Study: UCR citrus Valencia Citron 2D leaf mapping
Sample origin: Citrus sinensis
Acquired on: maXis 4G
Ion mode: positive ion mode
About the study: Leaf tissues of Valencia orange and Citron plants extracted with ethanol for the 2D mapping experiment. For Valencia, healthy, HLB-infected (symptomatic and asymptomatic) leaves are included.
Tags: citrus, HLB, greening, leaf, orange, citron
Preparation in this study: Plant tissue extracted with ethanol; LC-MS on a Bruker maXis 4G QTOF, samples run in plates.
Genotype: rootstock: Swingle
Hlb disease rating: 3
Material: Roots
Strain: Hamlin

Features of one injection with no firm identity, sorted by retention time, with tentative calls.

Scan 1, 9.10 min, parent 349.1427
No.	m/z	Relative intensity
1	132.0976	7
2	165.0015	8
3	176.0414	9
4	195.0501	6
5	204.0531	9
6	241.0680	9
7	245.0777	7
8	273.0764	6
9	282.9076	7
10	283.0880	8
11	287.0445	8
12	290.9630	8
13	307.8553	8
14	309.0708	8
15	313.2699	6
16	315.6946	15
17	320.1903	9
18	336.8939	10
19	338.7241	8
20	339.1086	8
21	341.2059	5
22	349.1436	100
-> Composition C20H22NaO4+; not identified further. This ion alone may not settle the call.

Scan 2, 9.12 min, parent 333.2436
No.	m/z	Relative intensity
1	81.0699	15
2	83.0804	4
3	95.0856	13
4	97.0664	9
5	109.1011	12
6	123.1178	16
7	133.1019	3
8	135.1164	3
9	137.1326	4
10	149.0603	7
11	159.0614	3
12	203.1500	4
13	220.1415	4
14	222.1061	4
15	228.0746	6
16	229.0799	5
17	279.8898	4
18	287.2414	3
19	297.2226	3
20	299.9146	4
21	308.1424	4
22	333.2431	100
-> Best ion formula, uncertain: C21H33O3+.

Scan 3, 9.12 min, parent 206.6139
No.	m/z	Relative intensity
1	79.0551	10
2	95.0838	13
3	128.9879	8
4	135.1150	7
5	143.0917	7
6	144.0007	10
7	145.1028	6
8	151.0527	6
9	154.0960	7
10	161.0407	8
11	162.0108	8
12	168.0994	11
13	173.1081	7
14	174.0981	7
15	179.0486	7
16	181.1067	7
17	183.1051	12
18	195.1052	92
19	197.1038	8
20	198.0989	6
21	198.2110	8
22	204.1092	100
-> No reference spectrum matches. No confident formula.

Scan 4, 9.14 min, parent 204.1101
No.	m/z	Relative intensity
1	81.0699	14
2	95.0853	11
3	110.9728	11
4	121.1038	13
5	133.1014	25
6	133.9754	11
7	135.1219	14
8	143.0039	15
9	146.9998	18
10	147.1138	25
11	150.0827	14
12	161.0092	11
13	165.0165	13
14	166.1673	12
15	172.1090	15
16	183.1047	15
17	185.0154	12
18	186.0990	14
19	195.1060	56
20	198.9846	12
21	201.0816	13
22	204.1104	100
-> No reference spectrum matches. No confident formula. Mass differences fit H2O to 186.0990.

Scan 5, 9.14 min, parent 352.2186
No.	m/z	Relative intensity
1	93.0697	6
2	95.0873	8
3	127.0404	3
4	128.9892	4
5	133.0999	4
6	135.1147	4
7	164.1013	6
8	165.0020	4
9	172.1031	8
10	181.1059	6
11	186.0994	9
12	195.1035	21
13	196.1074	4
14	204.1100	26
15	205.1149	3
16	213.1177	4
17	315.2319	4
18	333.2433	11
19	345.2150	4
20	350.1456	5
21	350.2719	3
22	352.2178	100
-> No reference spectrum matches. No confident formula. Low-mass fragments fit 95.0873 C7H11+.

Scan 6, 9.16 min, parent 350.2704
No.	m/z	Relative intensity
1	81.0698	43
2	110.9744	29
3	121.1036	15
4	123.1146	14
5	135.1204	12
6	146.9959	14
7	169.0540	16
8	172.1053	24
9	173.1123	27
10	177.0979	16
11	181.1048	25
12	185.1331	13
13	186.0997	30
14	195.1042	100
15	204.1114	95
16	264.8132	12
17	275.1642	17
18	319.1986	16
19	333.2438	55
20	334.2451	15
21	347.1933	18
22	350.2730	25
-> Best ion formula, uncertain: C21H36NO3+. Some main peaks are unassigned, so the spectrum may be mixed.

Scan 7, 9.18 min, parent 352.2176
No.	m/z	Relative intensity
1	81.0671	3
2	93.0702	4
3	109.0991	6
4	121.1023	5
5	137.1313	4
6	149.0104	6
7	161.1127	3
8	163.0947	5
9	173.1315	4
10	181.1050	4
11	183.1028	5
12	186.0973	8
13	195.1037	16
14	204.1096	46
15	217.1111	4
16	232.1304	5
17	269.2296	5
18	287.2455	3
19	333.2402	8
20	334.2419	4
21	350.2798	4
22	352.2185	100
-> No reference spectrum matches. No confident formula. Low-mass fragments fit 121.1023 C9H13+, 93.0702 C7H9+.

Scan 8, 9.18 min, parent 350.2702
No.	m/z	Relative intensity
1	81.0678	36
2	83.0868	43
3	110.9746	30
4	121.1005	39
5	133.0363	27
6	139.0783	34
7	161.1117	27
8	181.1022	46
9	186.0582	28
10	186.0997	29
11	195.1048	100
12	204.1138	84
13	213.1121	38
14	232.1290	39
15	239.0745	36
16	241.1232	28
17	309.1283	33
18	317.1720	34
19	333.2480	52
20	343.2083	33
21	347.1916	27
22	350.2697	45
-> Best ion formula, uncertain: C21H36NO3+. A better scan would help confirm this. Some main peaks are unassigned, so the spectrum may be mixed.
